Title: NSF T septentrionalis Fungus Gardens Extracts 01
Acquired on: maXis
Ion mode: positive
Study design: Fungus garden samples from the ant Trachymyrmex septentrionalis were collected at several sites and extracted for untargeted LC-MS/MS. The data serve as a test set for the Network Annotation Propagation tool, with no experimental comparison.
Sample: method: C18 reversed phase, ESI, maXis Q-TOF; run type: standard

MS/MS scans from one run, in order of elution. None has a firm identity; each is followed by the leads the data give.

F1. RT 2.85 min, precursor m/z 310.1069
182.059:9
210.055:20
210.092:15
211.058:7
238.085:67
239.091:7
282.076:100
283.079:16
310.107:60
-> Best ion formula, uncertain: C18H16NO4+.
Assigned peaks: m/z 310.107 C18H16NO4+ precursor; m/z 282.076 C16H12NO4+ loss of C2H4; m/z 238.085 C15H12NO2+ loss of C3H4O2; m/z 210.092 C14H12NO+; m/z 210.055 C13H8NO2+; m/z 182.059 C12H8NO+

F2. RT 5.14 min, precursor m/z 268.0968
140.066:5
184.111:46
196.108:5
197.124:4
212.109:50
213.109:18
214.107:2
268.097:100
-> Ion formula C16H14NO3+; adduct and structure open. A better scan would help confirm this.

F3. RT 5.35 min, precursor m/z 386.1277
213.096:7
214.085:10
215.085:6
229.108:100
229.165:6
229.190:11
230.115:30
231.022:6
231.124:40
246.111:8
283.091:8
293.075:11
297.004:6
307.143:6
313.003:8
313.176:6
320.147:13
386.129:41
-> C18H20N5O3S+; most likely C18H19N5O3S as [M+H]+. No structure assigned.
Assigned peaks: m/z 386.129 C18H20N5O3S+ precursor; m/z 293.075 C17H13N2OS+ loss of CH7N3O2; m/z 283.091 C16H15N2OS+; m/z 246.111 C14H16NO3+; m/z 231.124 C12H15N4O+; m/z 231.022 C11H7N2O2S+; m/z 230.115 C12H14N4O+•; m/z 229.108 C12H13N4O+; m/z 214.085 C11H10N4O+•

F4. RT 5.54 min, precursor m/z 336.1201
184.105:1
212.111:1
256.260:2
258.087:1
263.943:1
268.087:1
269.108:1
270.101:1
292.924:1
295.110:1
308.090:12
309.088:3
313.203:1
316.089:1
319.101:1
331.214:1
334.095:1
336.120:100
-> [M+Na]+ of C18H19NO4; best candidate, uncertain: Coumarin 314, CCOC(=O)c1cc2cc3c4c(c2oc1=O)CCCN4CCC3. A better scan would help confirm this.
Chance of each structure for C18H19NO4 [M+Na]+: Coumarin 314, CCOC(=O)c1cc2cc3c4c(c2oc1=O)CCCN4CCC3 (64%); CCOC(=O)c1c(-c2ccccc2)c(C(C)=O)c(=O)n(C)c1C (4%); diethyl 2-[(naphthalen-1-ylamino)methylidene]propanedioate, CCOC(=O)C(=CNc1cccc2ccccc12)C(=O)OCC (3%); other (29%)
Assigned peaks: m/z 336.120 C18H19NNaO4+ precursor; m/z 308.090 C16H15NNaO4+ loss of C2H4

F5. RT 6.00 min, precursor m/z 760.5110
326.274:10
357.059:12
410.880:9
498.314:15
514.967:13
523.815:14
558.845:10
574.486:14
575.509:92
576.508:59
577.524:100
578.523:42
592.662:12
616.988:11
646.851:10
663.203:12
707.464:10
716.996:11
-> Ion formula C40H75NO10P+; adduct and structure open.

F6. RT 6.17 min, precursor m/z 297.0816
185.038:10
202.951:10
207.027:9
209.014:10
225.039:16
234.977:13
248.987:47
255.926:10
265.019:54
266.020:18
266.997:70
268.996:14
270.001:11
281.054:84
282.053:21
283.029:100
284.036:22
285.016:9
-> Reads as siloxane background ion.

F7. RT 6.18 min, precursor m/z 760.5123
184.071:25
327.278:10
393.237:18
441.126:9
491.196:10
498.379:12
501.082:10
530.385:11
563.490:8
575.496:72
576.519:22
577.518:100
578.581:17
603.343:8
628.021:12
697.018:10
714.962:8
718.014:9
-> Likely the lipid PS 34:2 (C40H74NO10P, [M+H]+).
Assigned peaks: m/z 577.518 C37H69O4+; m/z 576.519 C33H70NO6+; m/z 498.379 C28H52NO6+

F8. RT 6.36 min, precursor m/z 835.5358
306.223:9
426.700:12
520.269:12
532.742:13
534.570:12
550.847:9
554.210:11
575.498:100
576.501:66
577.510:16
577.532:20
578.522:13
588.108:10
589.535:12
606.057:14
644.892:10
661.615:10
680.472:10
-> Best ion formula, uncertain: C43H80O13P+. A better scan would help confirm this.

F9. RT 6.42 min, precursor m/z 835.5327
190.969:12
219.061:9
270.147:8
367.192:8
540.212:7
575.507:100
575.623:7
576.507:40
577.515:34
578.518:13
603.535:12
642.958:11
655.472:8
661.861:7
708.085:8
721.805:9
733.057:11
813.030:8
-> Best ion formula, uncertain: C43H80O13P+. A better scan would help confirm this.

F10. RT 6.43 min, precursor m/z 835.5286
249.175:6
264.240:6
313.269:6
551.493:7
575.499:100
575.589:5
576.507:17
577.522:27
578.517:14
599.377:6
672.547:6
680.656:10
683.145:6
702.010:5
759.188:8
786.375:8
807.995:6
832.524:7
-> Best ion formula, uncertain: C43H80O13P+. A better scan would help confirm this.

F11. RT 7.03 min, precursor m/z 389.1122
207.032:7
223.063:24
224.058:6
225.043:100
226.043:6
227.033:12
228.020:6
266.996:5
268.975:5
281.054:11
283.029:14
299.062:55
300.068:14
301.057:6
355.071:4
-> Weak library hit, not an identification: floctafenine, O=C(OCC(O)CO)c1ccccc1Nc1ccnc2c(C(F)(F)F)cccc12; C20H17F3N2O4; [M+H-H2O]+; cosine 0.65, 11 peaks. No confident formula.

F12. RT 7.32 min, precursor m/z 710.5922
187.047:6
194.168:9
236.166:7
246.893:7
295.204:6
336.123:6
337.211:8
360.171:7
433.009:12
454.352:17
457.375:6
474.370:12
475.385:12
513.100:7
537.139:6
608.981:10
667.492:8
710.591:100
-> Best ion formula, uncertain: C42H80NO7+.

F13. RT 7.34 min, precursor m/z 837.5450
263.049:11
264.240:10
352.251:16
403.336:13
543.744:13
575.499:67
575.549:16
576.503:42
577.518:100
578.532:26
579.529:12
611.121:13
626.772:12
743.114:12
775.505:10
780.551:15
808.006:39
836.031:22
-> Best ion formula, uncertain: C43H82O13P+. A better scan would help confirm this.

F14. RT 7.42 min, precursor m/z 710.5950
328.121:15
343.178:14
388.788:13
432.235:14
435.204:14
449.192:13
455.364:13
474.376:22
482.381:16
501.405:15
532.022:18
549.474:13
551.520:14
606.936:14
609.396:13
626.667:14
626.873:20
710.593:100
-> Best ion formula, uncertain: C42H80NO7+. A better scan would help confirm this.

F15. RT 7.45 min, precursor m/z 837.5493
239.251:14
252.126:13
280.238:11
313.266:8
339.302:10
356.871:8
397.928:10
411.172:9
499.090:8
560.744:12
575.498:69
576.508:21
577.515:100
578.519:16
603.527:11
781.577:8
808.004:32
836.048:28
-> Best ion formula, uncertain: C43H82O13P+.

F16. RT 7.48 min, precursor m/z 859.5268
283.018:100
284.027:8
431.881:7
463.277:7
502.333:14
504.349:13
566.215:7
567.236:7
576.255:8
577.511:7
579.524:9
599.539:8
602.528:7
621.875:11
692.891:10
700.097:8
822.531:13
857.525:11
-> Best ion formula, uncertain: C43H81NaO13P+. A better scan would help confirm this.
Assigned peaks: m/z 283.018 C6H13NaO9P+

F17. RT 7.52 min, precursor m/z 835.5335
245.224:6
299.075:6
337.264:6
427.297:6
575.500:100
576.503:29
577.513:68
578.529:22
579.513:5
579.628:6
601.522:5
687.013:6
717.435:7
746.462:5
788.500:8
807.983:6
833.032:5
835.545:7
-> C43H80O13P+; most likely C43H79O13P as [M+H]+. No structure assigned. Likely class: Glycerophospholipids.
Assigned peaks: m/z 717.435 C37H66O11P+; m/z 575.500 C37H67O4+; m/z 299.075 C13H15O8+

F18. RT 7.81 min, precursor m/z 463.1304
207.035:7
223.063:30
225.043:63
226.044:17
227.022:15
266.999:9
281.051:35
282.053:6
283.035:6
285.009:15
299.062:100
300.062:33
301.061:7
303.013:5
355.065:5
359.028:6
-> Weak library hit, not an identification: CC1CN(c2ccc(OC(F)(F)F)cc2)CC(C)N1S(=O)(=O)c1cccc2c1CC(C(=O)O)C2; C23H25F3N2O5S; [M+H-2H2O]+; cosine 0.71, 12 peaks. No confident formula.

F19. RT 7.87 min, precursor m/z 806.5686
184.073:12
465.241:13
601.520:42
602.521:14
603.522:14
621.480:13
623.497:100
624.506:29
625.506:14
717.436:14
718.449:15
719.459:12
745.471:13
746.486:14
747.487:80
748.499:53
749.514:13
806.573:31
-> Likely the lipid PC 38:6 (C46H80NO8P, [M+H]+).
Assigned peaks: m/z 806.573 C46H81NO8P+ precursor; m/z 746.486 C43H71O8P+•; m/z 603.522 C38H69NO4+•; m/z 601.520 C39H69O4+; m/z 465.241 C25H38O6P+; m/z 184.073 C5H15NO4P+

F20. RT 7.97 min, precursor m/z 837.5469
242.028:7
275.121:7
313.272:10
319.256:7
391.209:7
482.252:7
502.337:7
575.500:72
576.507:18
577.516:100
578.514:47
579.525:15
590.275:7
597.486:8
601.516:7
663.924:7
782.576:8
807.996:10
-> C43H82O13P+; most likely C43H81O13P as [M+H]+. No structure assigned.

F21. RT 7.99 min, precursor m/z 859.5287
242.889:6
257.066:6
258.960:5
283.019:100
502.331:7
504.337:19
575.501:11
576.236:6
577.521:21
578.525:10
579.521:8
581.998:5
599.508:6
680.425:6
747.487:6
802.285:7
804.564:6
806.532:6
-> Likely the lipid PI 34:1 (C43H81O13P, [M+Na]+).
Assigned peaks: m/z 577.521 C37H69O4+; m/z 283.019 C6H13NaO9P+; m/z 258.960 C6H5NaO8P+; m/z 257.066 C11H13O7+

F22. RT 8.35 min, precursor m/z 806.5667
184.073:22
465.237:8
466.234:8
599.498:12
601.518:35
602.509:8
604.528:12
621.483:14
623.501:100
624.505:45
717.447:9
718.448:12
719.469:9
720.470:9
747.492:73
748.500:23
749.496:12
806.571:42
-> Best ion formula, uncertain: C44H82NNaO8P+. Likely class: Glycerophospholipids.
Assigned peaks: m/z 806.571 C44H82NNaO8P+ precursor; m/z 748.500 C41H74NaO8P+•; m/z 747.492 C41H73NaO8P+ loss of C3H9N; m/z 602.509 C36H69NNaO4+; m/z 599.498 C37H68NaO4+; m/z 466.234 C22H38NNaO6P+; m/z 465.237 C23H39NaO6P+

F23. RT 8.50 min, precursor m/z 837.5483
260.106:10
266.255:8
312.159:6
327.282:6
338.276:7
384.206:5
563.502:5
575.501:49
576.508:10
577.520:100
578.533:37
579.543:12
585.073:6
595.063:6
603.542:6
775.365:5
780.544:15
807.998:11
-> C43H82O13P+; most likely C43H81O13P as [M+H]+. No structure assigned. Likely class: Glycerophospholipids.
Assigned peaks: m/z 577.520 C37H69O4+; m/z 575.501 C37H67O4+; m/z 563.502 C36H67O4+

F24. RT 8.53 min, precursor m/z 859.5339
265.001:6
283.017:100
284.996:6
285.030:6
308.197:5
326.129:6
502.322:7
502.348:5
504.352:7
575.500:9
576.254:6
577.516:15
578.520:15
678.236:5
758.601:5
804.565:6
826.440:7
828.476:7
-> Best ion formula, uncertain: C43H81NaO13P+. A better scan would help confirm this.

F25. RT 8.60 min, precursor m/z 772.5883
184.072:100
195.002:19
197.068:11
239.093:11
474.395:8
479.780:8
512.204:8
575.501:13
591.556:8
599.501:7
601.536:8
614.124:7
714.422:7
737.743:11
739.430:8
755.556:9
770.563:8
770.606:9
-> Best ion formula, uncertain: C43H83NO8P+. A better scan would help confirm this.
Assigned peaks: m/z 755.556 C43H80O8P+ loss of NH3; m/z 575.501 C37H67O4+; m/z 474.395 C30H52NO3+; m/z 239.093 C15H13NO2+•; m/z 197.068 C9H11NO4+•; m/z 184.072 C5H15NO4P+
